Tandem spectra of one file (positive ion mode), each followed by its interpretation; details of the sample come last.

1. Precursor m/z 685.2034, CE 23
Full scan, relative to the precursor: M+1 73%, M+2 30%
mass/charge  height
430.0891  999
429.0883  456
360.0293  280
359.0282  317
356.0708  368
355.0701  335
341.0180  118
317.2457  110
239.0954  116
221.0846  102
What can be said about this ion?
Reads as siloxane background ion. Confidence 0.95. tR 12.3 min.

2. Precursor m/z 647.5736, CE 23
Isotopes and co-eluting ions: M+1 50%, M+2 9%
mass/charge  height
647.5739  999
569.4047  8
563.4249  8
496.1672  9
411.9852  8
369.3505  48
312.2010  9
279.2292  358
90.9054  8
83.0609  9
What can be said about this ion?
Tentatively Cholesteryl palmitate, CCCCCCCCCCCCCCCC(=O)OC1CCC2(C)C(=CCC3C2CCC2(C)C(C(C)CCCC(C)C)CCC32)C1 or a related isomer (C43H76O2, [M+Na]+). Confidence 0.52. tR 12.3 min.
Peak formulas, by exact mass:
m/z 647.5739 C43H76NaO2+ precursor
m/z 369.3505 C27H45+
m/z 279.2292 C16H32NaO2+
Ranked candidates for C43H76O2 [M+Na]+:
52% Cholesteryl palmitate, CCCCCCCCCCCCCCCC(=O)OC1CCC2(C)C(=CCC3C2CCC2(C)C(C(C)CCCC(C)C)CCC32)C1
5% CCCCCCC=CCCCCCCCC(=O)OC1CCC2(C)C(CCC3C2CCC2(C)C(C(C)CCCC(C)C)CCC32)C1
43% other

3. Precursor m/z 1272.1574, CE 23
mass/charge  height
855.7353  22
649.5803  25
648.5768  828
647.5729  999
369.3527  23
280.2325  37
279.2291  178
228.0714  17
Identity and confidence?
Tentative composition C86H152NaO4+. Some main peaks are unassigned, so the spectrum may be mixed. tR 12.3 min.

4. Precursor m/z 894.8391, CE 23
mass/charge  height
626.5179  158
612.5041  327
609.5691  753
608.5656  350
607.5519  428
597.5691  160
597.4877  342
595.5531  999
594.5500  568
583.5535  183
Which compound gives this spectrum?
Tentative composition C56H110NO6+. What was isolated is the M+2 isotope of that ion. Confidence 0.76. The spectrum may be mixed. tR 12.2 min.

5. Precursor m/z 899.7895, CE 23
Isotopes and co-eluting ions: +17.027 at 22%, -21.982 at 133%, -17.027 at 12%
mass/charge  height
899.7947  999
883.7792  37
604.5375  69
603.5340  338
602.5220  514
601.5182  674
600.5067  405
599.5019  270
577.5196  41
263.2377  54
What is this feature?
Tentative composition C57H104NO6+. tR 12.3 min.

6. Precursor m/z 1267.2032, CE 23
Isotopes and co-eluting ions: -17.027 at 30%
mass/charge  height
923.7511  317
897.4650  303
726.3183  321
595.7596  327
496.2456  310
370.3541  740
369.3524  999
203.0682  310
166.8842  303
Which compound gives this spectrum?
Tentative composition C86H156NO4+. Another ion of the same compound would help confirm this. Some main peaks are unassigned, so the spectrum may be mixed. tR 12.3 min.

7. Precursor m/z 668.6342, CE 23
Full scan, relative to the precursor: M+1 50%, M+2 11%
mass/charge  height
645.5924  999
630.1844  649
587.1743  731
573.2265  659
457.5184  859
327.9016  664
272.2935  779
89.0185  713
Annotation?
The ion is C45H82NO2+. This scan alone may not settle the call. Some main peaks are unassigned, so the spectrum may be mixed. tR 12.3 min.

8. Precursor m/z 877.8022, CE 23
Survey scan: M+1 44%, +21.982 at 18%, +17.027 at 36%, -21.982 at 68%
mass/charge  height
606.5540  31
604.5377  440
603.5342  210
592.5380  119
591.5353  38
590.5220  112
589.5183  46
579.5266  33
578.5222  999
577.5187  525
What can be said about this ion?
The ion is C55H106NO6+. What was isolated is the M+1 isotope of that ion. tR 12.3 min.

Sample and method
Organism: Homo sapiens
MS platform: Thermo Orbitrap Exploris 240
Sample metadata: time: 24 hours post infection; treatment: mock infection; strain: HFF-hTERT fibroblasts; material: cultured fibroblast cells; infection status: Uninfected
Project: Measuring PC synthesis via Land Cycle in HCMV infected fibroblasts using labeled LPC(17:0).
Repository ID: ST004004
